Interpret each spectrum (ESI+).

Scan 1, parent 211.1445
55.0540 16 = C4H7+,
70.0648 33 = C4H8N+,
72.0805 30 = C4H10N+,
85.0645 27 = C5H9O+,
99.0914 22 = C5H11N2+,
113.0595 14 = C6H9O2+ loss of C5H10N2,
126.0911 27 = C7H12NO+ loss of C4H7NO,
128.1068 32 = C7H14NO+ loss of C4H5NO,
187.9169 14,
211.1443 100 = C11H19N2O2+ precursor
Result: Ion C11H19N2O2+, likely [M+H]+ of C11H18N2O2; structure open. tR 140 s.

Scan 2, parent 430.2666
72.0807 30 = C4H10N+,
86.0963 100 = C5H12N+,
101.0707 5 = C4H9N2O+,
169.1339 4,
179.0119 4,
185.1651 11 = C10H21N2O+,
189.1241 11 = C8H17N2O3+,
193.9394 4,
197.1294 12 = C10H17N2O2+,
242.1508 20 = C11H20N3O3+
Result: Tentative composition C19H36N5O6+. tR 189 s.

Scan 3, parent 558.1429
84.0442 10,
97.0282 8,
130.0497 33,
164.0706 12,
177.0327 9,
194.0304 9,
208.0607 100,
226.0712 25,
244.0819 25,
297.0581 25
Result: Fragments with one fitting formula: 130.0497 C5H8NO3+, 97.0282 C5H5O2+, 84.0442 C4H6NO+. Candidate ion formulas, none certain: C27H28NO10S+ (96% of fragment height). tR 162 s.

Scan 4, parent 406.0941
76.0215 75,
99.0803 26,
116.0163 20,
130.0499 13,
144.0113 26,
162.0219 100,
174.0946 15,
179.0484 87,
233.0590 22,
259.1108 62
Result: Fragments with one fitting formula: 130.0499 C5H8NO3+, 99.0803 C6H11O+. Candidate ion formulas, none certain: C17H21NNaO7S+ (91% of fragment height). tR 153 s.

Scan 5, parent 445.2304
70.0650 24 = C4H8N+,
86.0963 43 = C5H12N+,
98.0601 27 = C5H8NO+,
127.0865 20 = C6H11N2O+,
138.0552 62 = C7H8NO2+,
143.1181 31 = C7H15N2O+,
170.0273 100,
171.1130 18 = C8H15N2O2+,
199.1082 25 = C9H15N2O3+,
213.0700 27 = C17H9+
Result: Ion C19H33N4O8+, likely [M+H]+ of C19H32N4O8; structure open. Class: Polypeptides. A better scan would help confirm this. tR 147 s.

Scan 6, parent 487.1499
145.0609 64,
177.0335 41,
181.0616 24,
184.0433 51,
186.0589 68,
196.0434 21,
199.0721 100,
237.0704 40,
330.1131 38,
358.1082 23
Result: Fragments with one fitting formula: 145.0609 C5H9N2O3+. Candidate ion formulas, none certain: C17H32N2O10PS+ (100% of fragment height). tR 192 s.

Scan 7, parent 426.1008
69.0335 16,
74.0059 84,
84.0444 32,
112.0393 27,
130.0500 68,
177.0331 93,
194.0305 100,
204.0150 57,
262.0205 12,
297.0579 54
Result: Precursor loses C5H7NO3 to 297.0579. Candidate ion formulas, none certain: C14H24N3O8S2+ (100% of fragment height). If right, neutral C14H23N3O8S2, [M+H]+. Assuming C14H24N3O8S2+: peaks explained: 297.0579 C9H17N2O5S2+, 262.0205 C9H12NO4S2+, 204.0150 C7H10NO2S2+, 194.0305 C6H12NO2S2+, 130.0500 C5H8NO3+, 112.0393 C5H6NO2+, 84.0444 C4H6NO+, 74.0059 C2H4NS+, 69.0335 C4H5O+. tR 157 s.

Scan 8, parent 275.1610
58.0290 4 = C2H4NO+,
70.0654 6 = C4H8N+,
72.0811 27 = C4H10N+,
100.0762 100 = C5H10NO+,
117.1029 5 = C5H13N2O+,
118.0509 5,
154.0873 9,
157.1346 22,
171.1141 6,
217.1204 35
Result: Tentative composition C12H23N2O5+. This ion alone may not settle the call. tR 140 s.

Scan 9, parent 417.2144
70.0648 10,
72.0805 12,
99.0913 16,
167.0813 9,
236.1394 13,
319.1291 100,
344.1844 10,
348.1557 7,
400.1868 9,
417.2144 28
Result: Candidate ion formulas, none certain: C21H29N4O5+ (92% of fragment height). Assuming C21H29N4O5+: fragment formulas: 400.1868 C21H26N3O5+, 348.1557 C17H22N3O5+, 344.1844 C20H26NO4+, 319.1291 C16H19N2O5+, 236.1394 C12H18N3O2+, 167.0813 C8H11N2O2+, 99.0913 C5H11N2+, 72.0805 C4H10N+, 70.0648 C4H8N+. tR 176 s.

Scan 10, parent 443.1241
84.0443 27 = C4H6NO+,
125.0056 80 = C6H5OS+,
140.0168 30 = C6H6NOS+,
166.0323 18 = C8H8NOS+,
168.0116 100 = C7H6NO2S+,
194.0273 96 = C9H8NO2S+,
211.0540 62,
297.0550 19 = C12H13N2O5S+,
314.0820 43,
368.0929 23
Result: Ion C17H23N4O8S+, likely [M+H]+ of C17H22N4O8S; structure open. tR 176 s.
Candidates for C17H22N4O8S [M+H]+, with the chance of each: 46% s-(p-nitrobenzyl)glutathione, NC(CCC(=O)NC(CSCc1ccc([N+](=O)[O-])cc1)C(=O)NCC(=O)O)C(=O)O | 11% NC(CCC(=O)NC(CSCc1cccc([N+](=O)[O-])c1)C(=O)NCC(=O)O)C(=O)O | 9% NC(CCC(=O)NC(CSCc1ccccc1[N+](=O)[O-])C(=O)NCC(=O)O)C(=O)O | 34% other

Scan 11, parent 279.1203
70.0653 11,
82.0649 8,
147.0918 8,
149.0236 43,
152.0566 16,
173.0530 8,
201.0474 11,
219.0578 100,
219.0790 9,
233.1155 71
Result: Fragments with one fitting formula: 147.0918 C9H11N2+, 82.0649 C5H8N+, 70.0653 C4H8N+. tR 174 s.

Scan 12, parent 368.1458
102.0549 21 = C4H8NO2+,
137.0711 47 = C7H9N2O+,
140.0707 46 = C7H10NO2+,
160.0758 39 = C10H10NO+,
175.0869 51 = C10H11N2O+,
186.0764 79 = C8H12NO4+,
203.0820 20 = C11H11N2O2+,
221.0930 15 = C11H13N2O3+,
232.0823 34 = C9H14NO6+,
249.0877 100 = C12H13N2O4+
Result: Tentative composition C16H22N3O7+. tR 179 s.

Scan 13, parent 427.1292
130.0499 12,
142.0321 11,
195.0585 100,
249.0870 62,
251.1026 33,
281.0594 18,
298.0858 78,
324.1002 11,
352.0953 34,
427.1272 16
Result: Precursor loses C2H5NO2 to 352.0953, C5H7NO3 to 298.0858. Fragments with one fitting formula: 130.0499 C5H8NO3+. Candidate ion formulas, none certain: C17H23N4O7S+ (100% of fragment height). tR 152 s.

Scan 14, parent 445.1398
75.0137 7,
84.0444 6 = C4H6NO+,
116.0165 27 = C4H6NOS+,
138.0551 9 = C7H8NO2+,
144.0115 27 = C5H6NO2S+,
162.0221 100 = C5H8NO3S+,
168.0479 8 = C8H10NOS+,
213.0695 49,
299.0700 6 = C12H15N2O5S+,
316.0966 18 = C12H18N3O5S+
Result: Tentative composition C17H25N4O8S+. tR 160 s.

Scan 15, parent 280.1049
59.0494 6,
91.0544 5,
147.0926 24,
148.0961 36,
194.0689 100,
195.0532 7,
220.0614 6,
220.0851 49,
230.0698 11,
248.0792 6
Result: Fragments with one fitting formula: 148.0961 C6H14NO3+, 91.0544 C7H7+, 59.0494 C3H7O+. tR 178 s.

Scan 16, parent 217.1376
55.9345 6,
69.0334 6 = C4H5O+,
69.0699 5 = C5H9+,
70.0651 6 = C4H8N+,
81.0332 8 = C5H5O+,
84.0444 4,
84.0808 27 = C5H10N+,
86.0963 16 = C5H12N+,
98.0965 100 = C6H12N+,
130.0655 6
Result: Tentative composition C10H21N2OS+. tR 164 s.

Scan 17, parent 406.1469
84.0443 61 = C4H6NO+,
102.0549 28 = C4H8NO2+,
130.0500 74 = C5H8NO3+,
148.0605 100 = C5H10NO4+,
150.0548 5 = C8H8NO2+,
168.0658 14 = C8H10NO3+,
196.0611 6 = C9H10NO4+,
214.0721 16,
260.0771 10 = C10H14NO7+,
277.1045 27 = C13H15N3O4+•
Result: [M+H]+ of C15H23N3O10; a weak lead is H-gamma-Glu-gamma-Glu-Glu-OH, NC(CCC(=O)NC(CCC(=O)NC(CCC(=O)O)C(=O)O)C(=O)O)C(=O)O or something close to it. Class: Carboxylic acids and derivatives. tR 142 s.
Candidates for C15H23N3O10 [M+H]+, with the chance of each: 34% H-gamma-Glu-gamma-Glu-Glu-OH, NC(CCC(=O)NC(CCC(=O)NC(CCC(=O)O)C(=O)O)C(=O)O)C(=O)O | 6% H-Glu-Glu-Glu-OH, NC(CCC(=O)O)C(=O)NC(CCC(=O)O)C(=O)NC(CCC(=O)O)C(=O)O | 5% NC(CCC(=O)NC(CCC(=O)O)C(=O)NC(CCC(=O)O)C(=O)O)C(=O)O | 3% NC(CCC(=O)O)C(=O)NC(CCC(=O)NC(CCC(=O)O)C(=O)O)C(=O)O | 52% other

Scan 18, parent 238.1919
55.9343 4,
70.0650 14 = C4H8N+,
72.0807 100 = C4H10N+,
110.0964 7 = C7H12N+,
112.0757 16 = C6H10NO+,
112.1121 4,
128.9509 3,
150.0916 4 = C9H12NO+ loss of C4H12N2,
164.1073 6 = C10H14NO+ loss of C3H10N2,
167.1182 7 = C9H15N2O+ loss of C4H9N
Result: Tentative composition C13H24N3O+. tR 161 s.

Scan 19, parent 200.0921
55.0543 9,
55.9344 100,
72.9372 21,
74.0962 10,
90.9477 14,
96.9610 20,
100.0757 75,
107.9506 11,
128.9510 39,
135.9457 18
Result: Ion C9H14NO4+, likely [M+H]+ of C9H13NO4; structure open. Much of the strong signal is not assigned to this ion. tR 156 s.

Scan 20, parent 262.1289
69.0338 24 = C4H5O+,
84.0448 6 = C4H6NO+,
87.0445 9 = C4H7O2+,
88.0397 52 = C3H6NO2+,
90.0554 100 = C3H8NO2+,
98.0606 5 = C5H8NO+,
112.0763 9 = C6H10NO+,
130.0869 10 = C6H12NO2+,
158.0823 11,
176.0931 10
Result: Ion C11H20NO6+, likely [M+H]+ of C11H19NO6; structure open. Class: Carboxylic acids and derivatives. tR 176 s.

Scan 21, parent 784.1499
136.0619 100 = C5H6N5+,
243.0888 10,
250.0951 18,
271.9829 7,
339.1103 15,
348.0720 62,
357.1188 10,
419.0741 7,
437.0877 88,
480.0319 7
Result: Ion C27H32N9O15P2+, likely [M+H]+ of C27H31N9O15P2; structure open. Class: Purine nucleotides. tR 154 s.
Candidates for C27H31N9O15P2 [M+H]+, with the chance of each: 21% Cc1cc2nc3c(=O)[nH]c(=O)nc-3n(CC(O)C(=O)C(O)COP(=O)(O)OP(=O)(O)OCC3OC(n4cnc5c(N)ncnc54)C(O)C3O)c2cc1C (in silico) | 79% other

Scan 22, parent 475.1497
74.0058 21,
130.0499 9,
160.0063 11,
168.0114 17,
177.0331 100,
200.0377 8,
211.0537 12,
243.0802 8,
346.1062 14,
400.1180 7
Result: Precursor loses C5H7NO3 to 346.1062. Fragments with one fitting formula: 130.0499 C5H8NO3+. Candidate ion formulas, none certain: C18H27N4O9S+ (100% of fragment height). tR 151 s.

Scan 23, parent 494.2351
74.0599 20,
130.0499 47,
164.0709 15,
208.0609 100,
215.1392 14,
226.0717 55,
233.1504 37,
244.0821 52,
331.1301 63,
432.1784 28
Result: Fragments with one fitting formula: 130.0499 C5H8NO3+, 74.0599 C3H8NO+. tR 157 s.

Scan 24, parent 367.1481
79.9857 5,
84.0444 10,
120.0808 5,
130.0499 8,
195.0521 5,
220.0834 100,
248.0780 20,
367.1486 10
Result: Fragments with one fitting formula: 130.0499 C5H8NO3+, 84.0444 C4H6NO+. tR 172 s.

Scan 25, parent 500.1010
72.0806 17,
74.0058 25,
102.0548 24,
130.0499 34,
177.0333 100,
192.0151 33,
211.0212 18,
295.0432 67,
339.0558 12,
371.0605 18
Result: Fragments with one fitting formula: 130.0499 C5H8NO3+, 102.0548 C4H8NO2+, 72.0806 C4H10N+. tR 160 s.

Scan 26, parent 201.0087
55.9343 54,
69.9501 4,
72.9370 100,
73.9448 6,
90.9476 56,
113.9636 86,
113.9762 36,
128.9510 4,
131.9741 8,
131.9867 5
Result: Likely inorganic or metal-containing ion. tR 187 s.

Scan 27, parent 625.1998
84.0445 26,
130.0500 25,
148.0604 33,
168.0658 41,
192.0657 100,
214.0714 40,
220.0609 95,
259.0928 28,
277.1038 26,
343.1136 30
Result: Fragments with one fitting formula: 168.0658 C8H10NO3+, 130.0500 C5H8NO3+, 84.0445 C4H6NO+. Often a marker: 84.0445 (glutamate or glutamine fragment); isomers are possible. tR 175 s.

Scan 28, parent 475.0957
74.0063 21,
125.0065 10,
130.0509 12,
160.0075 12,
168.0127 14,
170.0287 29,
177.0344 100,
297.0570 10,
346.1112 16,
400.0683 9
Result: No confident match or formula. tR 149 s.

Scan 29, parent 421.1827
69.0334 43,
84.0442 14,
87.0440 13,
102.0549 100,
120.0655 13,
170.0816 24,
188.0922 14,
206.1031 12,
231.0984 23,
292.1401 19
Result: Precursor loses C5H7NO3 to 292.1401. Candidate ion formulas, none certain: C17H29N2O10+ (100% of fragment height). If right, neutral C17H28N2O10, [M+H]+. Assuming C17H29N2O10+: fragments: 292.1401 C12H22NO7+, 231.0984 C9H15N2O5+, 206.1031 C8H16NO5+, 188.0922 C8H14NO4+, 170.0816 C8H12NO3+, 120.0655 C4H10NO3+, 102.0549 C4H8NO2+, 87.0440 C4H7O2+, 84.0442 C4H6NO+, 69.0334 C4H5O+. tR 169 s.

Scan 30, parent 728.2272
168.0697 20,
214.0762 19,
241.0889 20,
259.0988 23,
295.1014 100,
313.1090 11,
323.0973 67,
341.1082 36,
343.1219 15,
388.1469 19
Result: No annotation. tR 163 s.

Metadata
Species: Burkholderia
Acquired on: Orbitrap ID-X
Study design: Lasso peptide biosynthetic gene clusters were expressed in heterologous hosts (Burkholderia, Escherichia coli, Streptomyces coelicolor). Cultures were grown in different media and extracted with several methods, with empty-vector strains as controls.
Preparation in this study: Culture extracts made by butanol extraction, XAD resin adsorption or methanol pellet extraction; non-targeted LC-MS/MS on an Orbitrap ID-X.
This injection: extract: methanol pellet extraction; method: Orbitrap ID-X LC-MS/MS; medium: M20
Dataset: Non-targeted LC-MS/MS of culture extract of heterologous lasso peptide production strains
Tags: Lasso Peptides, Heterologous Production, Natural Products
